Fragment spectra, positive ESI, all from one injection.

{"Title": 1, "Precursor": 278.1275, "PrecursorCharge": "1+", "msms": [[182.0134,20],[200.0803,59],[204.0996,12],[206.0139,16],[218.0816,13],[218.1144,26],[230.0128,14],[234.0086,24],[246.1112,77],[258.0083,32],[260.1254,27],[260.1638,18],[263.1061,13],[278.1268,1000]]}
Losses from the precursor: C6H6 to 200.0803. Observed at 6.4 min.

{"Title": 2, "Precursor": 423.2969, "PrecursorCharge": "1+", "msms": [[142.0255,46,"C2H9NO4P+"],[264.2671,1000,"C18H34N+"],[271.1318,25],[282.2763,28],[313.1429,21],[387.1755,28],[391.1359,22]]}
[M+H]+ of C20H43N2O5P; a weak lead is Sphingosyl PE (d18:1), CCCCCCCCCCCCCC=CC(O)C(N)COP(=O)(O)OCCN or something close to it. (p = 0.66). Observed at 7.7 min.
Ranked candidates for C20H43N2O5P [M+H]+: Sphingosyl PE (d18:1), CCCCCCCCCCCCCC=CC(O)C(N)COP(=O)(O)OCCN: 37% | something else: 63%

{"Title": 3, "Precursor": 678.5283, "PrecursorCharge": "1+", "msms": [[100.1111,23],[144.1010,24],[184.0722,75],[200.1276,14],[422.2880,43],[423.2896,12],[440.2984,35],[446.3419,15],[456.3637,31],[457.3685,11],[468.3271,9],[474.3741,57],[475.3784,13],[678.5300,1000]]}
Fragments with one fitting formula: 144.1010 C7H14NO2+, 100.1111 C6H14N+. Observed at 10.5 min.

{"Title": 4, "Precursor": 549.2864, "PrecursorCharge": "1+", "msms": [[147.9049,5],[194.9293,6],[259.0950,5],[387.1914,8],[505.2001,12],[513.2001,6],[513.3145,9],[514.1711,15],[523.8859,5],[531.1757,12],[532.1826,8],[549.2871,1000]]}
Composition C24H46NaO12+; not identified further. Another ion of the same compound would help confirm this. Observed at 5.5 min.

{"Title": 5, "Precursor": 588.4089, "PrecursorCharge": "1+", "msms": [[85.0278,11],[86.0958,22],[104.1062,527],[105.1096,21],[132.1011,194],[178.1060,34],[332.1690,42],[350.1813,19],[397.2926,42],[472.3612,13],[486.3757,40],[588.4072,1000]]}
Candidate ion formulas, none certain: C31H58NO9+ (78% of fragment height). Assuming C31H58NO9+: main product ions: 486.3757 C27H52NO6+, 397.2926 C23H41O5+, 332.1690 C15H26NO7+, 178.1060 C7H16NO4+. Observed at 9.5 min.

{"Title": 6, "Precursor": 570.2810, "PrecursorCharge": "1+", "msms": [[60.0443,39],[86.0961,39],[88.0385,135,"C3H6NO2+"],[93.0697,44,"C7H9+"],[106.0489,367,"C3H8NO3+"],[145.1007,36],[173.0203,41,"C3H10O6P+"],[184.0722,1000,"C5H15NO4P+"],[185.0761,43],[186.0772,37],[278.1350,63],[360.2018,41],[385.2705,171,"C25H37O3+"],[453.2798,60]]}
Tentatively the lipid LPS 22:6 (C28H44NO9P, [M+H]+). (p = 0.67). Observed at 9.2 min.

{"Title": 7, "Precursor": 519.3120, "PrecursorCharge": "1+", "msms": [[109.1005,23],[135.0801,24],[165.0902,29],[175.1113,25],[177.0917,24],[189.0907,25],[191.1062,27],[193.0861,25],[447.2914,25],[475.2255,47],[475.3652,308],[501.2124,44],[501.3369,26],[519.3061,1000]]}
Fragments with one fitting formula: 165.0902 C10H13O2+, 109.1005 C8H13+. Observed at 7.5 min.

{"Title": 8, "Precursor": 544.3307, "PrecursorCharge": "1+", "msms": [[89.0587,87,"C4H9O2+"],[98.0961,28],[133.0854,91,"C6H13O3+"],[143.0702,35],[169.0851,63,"C9H13O3+"],[187.0959,67,"C9H15O4+"],[201.1109,1000,"C10H17O4+"],[215.1262,176,"C11H19O4+"],[231.1197,39],[245.1376,22],[275.1476,54,"C13H23O6+"],[319.1707,25],[512.2773,24],[526.1990,24]]}
[M+NH4]+ of C24H46O12; a weak lead is COCCOCCOCCOCCOCCOC(=O)CCCCC(=O)OCCOCCOCCOC or something close to it. (p = 0.50). Observed at 6.0 min.

{"Title": 9, "Precursor": 497.2939, "PrecursorCharge": "1+", "msms": [[89.0590,45,"C4H9O2+"],[133.0848,43,"C6H13O3+"],[183.1010,33],[201.1106,62,"C10H17O4+"],[215.1264,1000,"C11H19O4+"],[229.1419,114,"C12H21O4+"],[245.1356,38],[289.1626,26],[465.1683,23]]}
Best ion formula, uncertain: C23H45O11+. Another ion of the same compound would help confirm this. (p = 0.66). Observed at 6.5 min.

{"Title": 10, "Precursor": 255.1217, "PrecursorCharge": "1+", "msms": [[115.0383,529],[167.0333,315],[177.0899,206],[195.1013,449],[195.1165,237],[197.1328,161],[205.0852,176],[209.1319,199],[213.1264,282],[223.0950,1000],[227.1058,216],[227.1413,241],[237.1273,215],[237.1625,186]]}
Best ion formula, uncertain: C13H19O5+. Observed at 8.8 min.

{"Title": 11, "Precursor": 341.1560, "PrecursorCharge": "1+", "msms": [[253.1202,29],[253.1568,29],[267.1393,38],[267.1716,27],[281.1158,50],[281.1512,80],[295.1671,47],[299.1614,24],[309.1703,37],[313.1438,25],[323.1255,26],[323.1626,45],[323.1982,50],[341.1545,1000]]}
Reads as calcium adduct ion (CaC15H29N2O2S+). (p = 0.54). Observed at 7.9 min.

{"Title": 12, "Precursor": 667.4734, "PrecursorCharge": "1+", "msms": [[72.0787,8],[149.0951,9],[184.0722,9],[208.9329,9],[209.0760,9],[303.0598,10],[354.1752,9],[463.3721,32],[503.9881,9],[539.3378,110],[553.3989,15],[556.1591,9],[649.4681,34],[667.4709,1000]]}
Fragments with one fitting formula: 149.0951 C10H13O+. Observed at 7.7 min.

{"Title": 13, "Precursor": 764.4618, "PrecursorCharge": "1+", "msms": [[87.0431,20],[89.0589,154,"C4H9O2+"],[133.0850,140,"C6H13O3+"],[141.0896,21],[143.0691,38],[169.0848,83,"C9H13O3+"],[184.0716,26],[187.0954,40],[201.1108,1000,"C10H17O4+"],[201.1465,29],[229.1412,31],[231.1199,33],[275.1480,23]]}
C34H70NO17+; most likely C34H66O17 as [M+NH4]+. No structure assigned. (p = 0.81). Observed at 6.4 min.
Ranked candidates for C34H66O17 [M+NH4]+: COC(=O)CCCCCC(=O)OCCOCCOCCOCCOCCOCCOCCOCCOCCOCCOCCOCCOCCO (in silico): 12% | O=C(O)CCCCCCC(=O)OCCOCCOCCOCCOCCOCCOCCOCCOCCOCCOCCOCCOCCO (in silico): 4% | something else: 84%

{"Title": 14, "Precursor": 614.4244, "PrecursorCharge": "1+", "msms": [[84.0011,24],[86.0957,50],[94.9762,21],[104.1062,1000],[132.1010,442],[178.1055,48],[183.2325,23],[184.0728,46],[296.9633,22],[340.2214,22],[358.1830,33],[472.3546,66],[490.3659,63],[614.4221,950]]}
Fragments with one fitting formula: 132.1010 C6H14NO2+, 104.1062 C5H14NO+, 86.0957 C5H12N+. Observed at 9.5 min.

{"Title": 15, "Precursor": 358.2362, "PrecursorCharge": "1+", "msms": [[229.1809,8,"C16H23N+•"],[256.2045,11,"C18H26N+"],[358.2355,1000,"C22H32NO3+ (precursor)"]]}
Best ion formula, uncertain: C22H32NO3+. (p = 0.83). Observed at 5.8 min.

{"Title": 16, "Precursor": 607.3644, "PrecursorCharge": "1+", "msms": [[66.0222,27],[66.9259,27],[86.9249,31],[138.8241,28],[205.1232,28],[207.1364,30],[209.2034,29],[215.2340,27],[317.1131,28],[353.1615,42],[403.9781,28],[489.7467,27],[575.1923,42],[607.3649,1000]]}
Composition C28H56NaO12+; not identified further. Another ion of the same compound would help confirm this. Observed at 7.6 min.

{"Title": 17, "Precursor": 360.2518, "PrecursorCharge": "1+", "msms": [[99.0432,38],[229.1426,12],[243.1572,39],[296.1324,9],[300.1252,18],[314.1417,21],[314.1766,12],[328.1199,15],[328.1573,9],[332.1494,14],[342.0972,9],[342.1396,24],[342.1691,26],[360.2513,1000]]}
Best ion formula, uncertain: C22H34NO3+. A better scan would help confirm this. Observed at 5.3 min.

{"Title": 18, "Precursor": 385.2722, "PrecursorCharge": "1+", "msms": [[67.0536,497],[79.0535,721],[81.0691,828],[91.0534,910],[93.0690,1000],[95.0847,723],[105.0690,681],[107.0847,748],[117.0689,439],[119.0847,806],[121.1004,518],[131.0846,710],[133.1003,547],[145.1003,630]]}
Fragments with one fitting formula: 145.1003 C11H13+, 133.1003 C10H13+, 131.0846 C10H11+, 121.1004 C9H13+, 119.0847 C9H11+, 117.0689 C9H9+, 107.0847 C8H11+, 105.0690 C8H9+, 95.0847 C7H11+, 93.0690 C7H9+, 91.0534 C7H7+, 81.0691 C6H9+, 79.0535 C6H7+, 67.0536 C5H7+. Observed at 8.9 min.

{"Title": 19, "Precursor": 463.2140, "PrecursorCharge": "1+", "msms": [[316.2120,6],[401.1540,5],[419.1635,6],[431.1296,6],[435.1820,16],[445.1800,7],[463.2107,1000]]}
Composition C19H36NaO11+; not identified further. Another ion of the same compound would help confirm this. Observed at 5.4 min.

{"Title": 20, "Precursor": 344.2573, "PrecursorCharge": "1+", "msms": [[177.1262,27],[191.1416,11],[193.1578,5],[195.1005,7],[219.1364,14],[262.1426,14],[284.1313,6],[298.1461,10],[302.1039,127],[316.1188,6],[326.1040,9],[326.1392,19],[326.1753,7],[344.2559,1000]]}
Composition C22H34NO2+; not identified further. A better scan would help confirm this. Observed at 5.8 min.

{"Title": 21, "Precursor": 498.3252, "PrecursorCharge": "1+", "msms": [[89.0588,81,"C4H9O2+"],[133.0849,56,"C6H13O3+"],[167.0681,35],[199.1316,83,"C11H19O3+"],[201.1111,52,"C10H17O4+"],[203.1039,36],[215.1263,1000,"C11H19O4+"],[229.1418,230,"C12H21O4+"],[230.1450,71],[245.1372,41,"C12H21O5+"],[289.1626,53],[344.2501,53],[453.2088,47],[472.5281,36]]}
Best ion formula, uncertain: C23H48NO10+. Another ion of the same compound would help confirm this. (p = 0.54). Observed at 6.4 min.

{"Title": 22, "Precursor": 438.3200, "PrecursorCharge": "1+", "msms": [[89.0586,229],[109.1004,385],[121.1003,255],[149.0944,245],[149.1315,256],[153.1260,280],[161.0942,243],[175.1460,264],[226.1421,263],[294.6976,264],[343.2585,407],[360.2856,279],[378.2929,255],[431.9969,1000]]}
Composition C25H44NO5+; not identified further. A better scan would help confirm this. Observed at 10.1 min.

{"Title": 23, "Precursor": 286.2113, "PrecursorCharge": "1+", "msms": [[72.0551,13],[95.0848,7,"C7H11+"],[97.0641,12,"C6H9O+"],[109.1005,12,"C8H13+"],[135.1161,22,"C10H15+"],[152.1426,37,"C10H18N+"],[153.1266,97,"C10H17O+"],[170.1531,16,"C10H20NO+"],[171.1371,12,"C10H19O2+"],[194.1644,7,"C11H20N3+ (loss of C3H8O3)"],[212.1747,144,"C11H22N3O+ (loss of C3H6O2)"],[226.1790,121,"C13H24NO2+ (loss of CH4N2O)"],[227.1631,15,"C13H23O3+ (loss of CH5N3)"],[286.2110,1000,"C14H28N3O3+ (precursor)"]]}
Best ion formula, uncertain: C14H28N3O3+. (p = 0.80). Observed at 5.9 min.

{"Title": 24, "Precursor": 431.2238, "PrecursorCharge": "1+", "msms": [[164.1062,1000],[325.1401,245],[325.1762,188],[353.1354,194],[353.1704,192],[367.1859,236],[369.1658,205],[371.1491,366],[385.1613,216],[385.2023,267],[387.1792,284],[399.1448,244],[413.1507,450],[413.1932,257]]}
Fragments with one fitting formula: 164.1062 C10H14NO+. Observed at 5.6 min.

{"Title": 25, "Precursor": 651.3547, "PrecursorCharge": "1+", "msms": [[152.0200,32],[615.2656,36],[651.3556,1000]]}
Composition C29H56NaO14+; not identified further. Another ion of the same compound would help confirm this. Observed at 6.1 min.

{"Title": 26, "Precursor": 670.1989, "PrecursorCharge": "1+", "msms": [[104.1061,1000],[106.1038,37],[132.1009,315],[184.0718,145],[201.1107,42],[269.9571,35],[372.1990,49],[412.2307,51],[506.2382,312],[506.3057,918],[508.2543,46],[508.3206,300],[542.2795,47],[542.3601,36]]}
Fragments with one fitting formula: 132.1009 C6H14NO2+, 104.1061 C5H14NO+. Observed at 8.6 min.

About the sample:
Source given for the study: environmental samples
Mass spectrometer: LTQ Orbitrap Elite
Material: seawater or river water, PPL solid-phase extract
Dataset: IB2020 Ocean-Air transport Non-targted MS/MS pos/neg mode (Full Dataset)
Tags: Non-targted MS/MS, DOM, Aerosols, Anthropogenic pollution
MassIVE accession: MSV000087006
